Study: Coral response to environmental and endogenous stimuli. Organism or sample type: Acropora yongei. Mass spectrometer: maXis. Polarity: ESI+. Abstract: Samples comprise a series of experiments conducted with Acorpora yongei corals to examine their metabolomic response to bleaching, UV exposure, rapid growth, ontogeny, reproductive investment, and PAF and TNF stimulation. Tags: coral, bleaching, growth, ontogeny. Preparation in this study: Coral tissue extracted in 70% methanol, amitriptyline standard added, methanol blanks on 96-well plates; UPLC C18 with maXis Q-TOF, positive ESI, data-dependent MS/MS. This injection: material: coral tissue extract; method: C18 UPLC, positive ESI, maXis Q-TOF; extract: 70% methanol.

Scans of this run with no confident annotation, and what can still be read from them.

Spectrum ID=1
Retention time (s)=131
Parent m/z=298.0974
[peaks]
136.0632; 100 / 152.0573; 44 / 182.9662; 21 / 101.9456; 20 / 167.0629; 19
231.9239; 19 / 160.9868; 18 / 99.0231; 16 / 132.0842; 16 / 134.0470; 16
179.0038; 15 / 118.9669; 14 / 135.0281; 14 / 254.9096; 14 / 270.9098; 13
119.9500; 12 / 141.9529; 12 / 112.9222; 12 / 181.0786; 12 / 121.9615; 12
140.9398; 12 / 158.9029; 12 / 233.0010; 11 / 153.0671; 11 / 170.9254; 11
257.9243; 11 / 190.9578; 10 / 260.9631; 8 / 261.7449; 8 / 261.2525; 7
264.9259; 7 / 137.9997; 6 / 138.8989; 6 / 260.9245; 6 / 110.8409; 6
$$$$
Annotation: Best ion formula, uncertain: C11H16N5O3S+. This scan alone may not settle the call.
Fragment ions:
- 134.0470: C5H4N5+
- 135.0281: C8H7S+
- 137.9997: C6H4NOS+
- 152.0573: C5H6N5O+
- 153.0671: C7H9N2O2+
- 167.0629: C8H11N2S+
- 181.0786: C9H13N2S+

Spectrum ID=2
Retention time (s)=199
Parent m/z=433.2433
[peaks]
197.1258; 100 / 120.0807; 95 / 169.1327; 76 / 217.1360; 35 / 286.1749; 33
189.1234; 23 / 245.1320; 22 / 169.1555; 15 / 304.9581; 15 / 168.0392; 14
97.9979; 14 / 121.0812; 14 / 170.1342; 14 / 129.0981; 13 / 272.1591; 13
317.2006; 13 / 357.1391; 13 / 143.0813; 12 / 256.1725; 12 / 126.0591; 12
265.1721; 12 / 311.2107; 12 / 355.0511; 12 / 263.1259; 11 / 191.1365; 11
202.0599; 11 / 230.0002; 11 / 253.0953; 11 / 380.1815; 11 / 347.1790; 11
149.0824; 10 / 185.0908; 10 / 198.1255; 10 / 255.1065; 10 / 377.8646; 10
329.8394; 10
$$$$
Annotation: Best ion formula, uncertain: C22H33N4O5+.
Fragment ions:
- 120.0807: C8H10N+
- 143.0813: C6H11N2O2+
- 168.0392: C6H6N3O3+
- 169.1327: C9H17N2O+
- 185.0908: C8H13N2O3+
- 189.1234: C8H17N2O3+
- 197.1258: C5H17N4O4+
- 202.0599: C10H8N3O2+
- 217.1360: C13H17N2O+
- 245.1320: C19H17+
- 253.0953: C10H13N4O4+
- 255.1065: C10H15N4O4+
- 256.1725: C17H22NO+
- 263.1259: C15H19O4+
- 265.1721: C18H21N2+
- 272.1591: C12H22N3O4+
- 286.1749: C13H24N3O4+
- 317.2006: C17H25N4O2+

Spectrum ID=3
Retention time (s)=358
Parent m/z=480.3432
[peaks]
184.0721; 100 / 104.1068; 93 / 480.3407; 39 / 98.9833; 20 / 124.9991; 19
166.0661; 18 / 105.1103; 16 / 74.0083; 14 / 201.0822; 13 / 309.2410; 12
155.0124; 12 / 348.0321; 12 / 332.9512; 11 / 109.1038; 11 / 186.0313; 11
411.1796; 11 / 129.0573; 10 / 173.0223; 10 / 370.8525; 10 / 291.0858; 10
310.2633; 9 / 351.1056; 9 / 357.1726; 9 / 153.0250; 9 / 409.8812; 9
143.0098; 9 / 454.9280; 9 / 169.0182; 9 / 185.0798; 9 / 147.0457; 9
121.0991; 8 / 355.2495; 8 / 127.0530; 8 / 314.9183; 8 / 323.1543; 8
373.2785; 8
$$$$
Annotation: Tentatively the lipid LPC O-16:1 (C24H50NO6P, [M+H]+).
Fragment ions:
- 98.9833: H4O4P+
- 104.1068: C5H14NO+
- 124.9991: C2H6O4P+
- 143.0098: C2H8O5P+
- 147.0457: C9H7O2+
- 184.0721: C5H15NO4P+
- 186.0313: C7H9NO3P+
- 480.3407: precursor

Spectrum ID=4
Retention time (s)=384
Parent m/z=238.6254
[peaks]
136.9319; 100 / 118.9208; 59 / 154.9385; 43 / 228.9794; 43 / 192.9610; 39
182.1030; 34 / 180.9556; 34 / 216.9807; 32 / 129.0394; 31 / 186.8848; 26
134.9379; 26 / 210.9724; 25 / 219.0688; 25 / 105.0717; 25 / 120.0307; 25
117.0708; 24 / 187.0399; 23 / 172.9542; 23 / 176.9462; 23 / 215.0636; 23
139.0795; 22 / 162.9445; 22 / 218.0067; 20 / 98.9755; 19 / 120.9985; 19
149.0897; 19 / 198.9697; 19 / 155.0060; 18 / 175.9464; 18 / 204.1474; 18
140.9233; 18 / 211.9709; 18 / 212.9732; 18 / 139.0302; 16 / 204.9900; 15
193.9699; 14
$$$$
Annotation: Reads as inorganic or metal-containing ion. This scan alone may not settle the call.

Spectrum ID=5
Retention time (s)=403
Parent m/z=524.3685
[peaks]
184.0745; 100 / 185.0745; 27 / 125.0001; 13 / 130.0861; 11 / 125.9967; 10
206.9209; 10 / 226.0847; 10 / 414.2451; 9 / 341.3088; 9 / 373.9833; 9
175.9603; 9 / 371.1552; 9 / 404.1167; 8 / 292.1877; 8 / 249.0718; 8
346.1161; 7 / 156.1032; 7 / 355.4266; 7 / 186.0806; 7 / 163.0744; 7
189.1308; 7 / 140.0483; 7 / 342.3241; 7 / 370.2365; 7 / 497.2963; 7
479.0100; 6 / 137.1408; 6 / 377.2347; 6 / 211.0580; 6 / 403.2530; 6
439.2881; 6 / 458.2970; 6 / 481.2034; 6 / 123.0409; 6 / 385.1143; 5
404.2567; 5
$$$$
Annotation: Best ion formula, uncertain: C26H55NO7P+.
Fragment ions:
- 125.0001: C2H6O4P+
- 125.9967: CH5NO4P+
- 130.0861: C6H12NO2+
- 156.1032: C8H14NO2+
- 163.0744: C10H11O2+
- 370.2365: C16H37NO6P+

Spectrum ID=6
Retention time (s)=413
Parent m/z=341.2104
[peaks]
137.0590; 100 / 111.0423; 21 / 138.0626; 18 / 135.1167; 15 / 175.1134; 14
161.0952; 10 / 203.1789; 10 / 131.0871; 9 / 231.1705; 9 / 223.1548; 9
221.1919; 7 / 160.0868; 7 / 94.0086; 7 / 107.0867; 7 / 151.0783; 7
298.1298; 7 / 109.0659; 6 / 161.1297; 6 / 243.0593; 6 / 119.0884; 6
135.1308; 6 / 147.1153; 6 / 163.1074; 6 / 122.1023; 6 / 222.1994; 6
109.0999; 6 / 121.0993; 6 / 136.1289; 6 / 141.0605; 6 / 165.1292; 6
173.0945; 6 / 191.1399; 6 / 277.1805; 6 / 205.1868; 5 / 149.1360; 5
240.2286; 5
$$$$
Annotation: Best ion formula, uncertain: C20H30NaO3+. Another ion of the same compound would help confirm this.
Fragment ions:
- 107.0867: C8H11+
- 109.0659: C7H9O+
- 131.0871: C10H11+
- 135.1167: C10H15+
- 163.1074: C9H16NaO+
- 165.1292: C11H17O+
- 175.1134: C12H15O+
- 191.1399: C11H20NaO+
- 221.1919: C15H25O+
- 231.1705: C14H24NaO+

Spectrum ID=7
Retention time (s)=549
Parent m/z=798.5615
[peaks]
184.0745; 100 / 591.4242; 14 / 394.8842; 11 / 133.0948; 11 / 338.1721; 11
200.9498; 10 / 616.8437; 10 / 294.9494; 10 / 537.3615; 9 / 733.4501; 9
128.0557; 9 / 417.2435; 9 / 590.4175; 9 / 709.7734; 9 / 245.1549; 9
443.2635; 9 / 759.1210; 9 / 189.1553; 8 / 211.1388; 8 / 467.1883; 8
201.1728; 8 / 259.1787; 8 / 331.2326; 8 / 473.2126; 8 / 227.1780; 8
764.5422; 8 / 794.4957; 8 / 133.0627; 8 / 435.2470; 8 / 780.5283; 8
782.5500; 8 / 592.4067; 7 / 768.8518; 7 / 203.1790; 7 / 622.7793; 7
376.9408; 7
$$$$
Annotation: Best ion formula, uncertain: C44H81NO9P+.
Fragment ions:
- 203.1790: C15H23+
- 227.1780: C17H23+
- 245.1549: C16H21O2+
- 590.4175: C31H61NO7P+
- 592.4067: C34H59NO5P+

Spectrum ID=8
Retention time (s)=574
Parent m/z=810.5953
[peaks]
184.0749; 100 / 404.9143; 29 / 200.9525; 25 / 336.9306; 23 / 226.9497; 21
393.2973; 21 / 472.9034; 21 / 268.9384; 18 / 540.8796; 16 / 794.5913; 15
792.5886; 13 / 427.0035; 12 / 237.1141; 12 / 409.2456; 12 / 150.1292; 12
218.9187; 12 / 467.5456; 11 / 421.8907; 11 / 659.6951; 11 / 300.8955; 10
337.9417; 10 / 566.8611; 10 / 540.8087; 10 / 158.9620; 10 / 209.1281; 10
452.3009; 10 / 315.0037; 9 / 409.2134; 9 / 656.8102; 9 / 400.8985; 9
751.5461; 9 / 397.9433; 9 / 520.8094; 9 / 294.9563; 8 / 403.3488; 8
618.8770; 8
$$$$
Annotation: Probably PC 38:4, C46H84NO8P, as [M+H]+. Some main peaks are unassigned, so the spectrum may be mixed.

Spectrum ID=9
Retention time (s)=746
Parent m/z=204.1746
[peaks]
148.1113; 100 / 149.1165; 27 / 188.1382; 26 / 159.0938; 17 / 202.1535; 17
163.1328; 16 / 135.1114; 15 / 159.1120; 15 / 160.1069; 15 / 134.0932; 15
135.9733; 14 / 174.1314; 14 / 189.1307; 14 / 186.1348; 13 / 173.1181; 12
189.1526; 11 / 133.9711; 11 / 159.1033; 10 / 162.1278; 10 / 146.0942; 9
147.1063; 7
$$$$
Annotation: Best ion formula, uncertain: C14H22N+. Some main peaks are unassigned, so the spectrum may be mixed.

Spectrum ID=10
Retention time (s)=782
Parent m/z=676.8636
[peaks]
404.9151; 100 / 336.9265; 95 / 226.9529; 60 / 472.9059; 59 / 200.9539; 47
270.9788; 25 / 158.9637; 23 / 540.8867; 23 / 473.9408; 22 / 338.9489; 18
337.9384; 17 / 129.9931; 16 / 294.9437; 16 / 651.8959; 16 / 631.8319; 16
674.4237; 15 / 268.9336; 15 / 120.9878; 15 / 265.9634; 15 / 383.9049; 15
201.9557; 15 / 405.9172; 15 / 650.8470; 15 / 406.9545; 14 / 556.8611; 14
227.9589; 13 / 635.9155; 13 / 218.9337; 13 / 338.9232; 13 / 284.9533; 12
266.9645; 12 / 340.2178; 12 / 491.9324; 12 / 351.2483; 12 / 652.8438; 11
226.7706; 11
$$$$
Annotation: Reads as inorganic or metal-containing ion. This scan alone may not settle the call.

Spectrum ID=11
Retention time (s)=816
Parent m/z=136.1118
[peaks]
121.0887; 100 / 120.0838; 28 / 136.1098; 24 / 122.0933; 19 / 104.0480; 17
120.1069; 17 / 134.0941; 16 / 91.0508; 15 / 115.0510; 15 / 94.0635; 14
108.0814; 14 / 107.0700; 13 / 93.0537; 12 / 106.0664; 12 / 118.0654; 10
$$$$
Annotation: Ion formula C9H14N+; adduct and structure open. This scan alone may not settle the call.
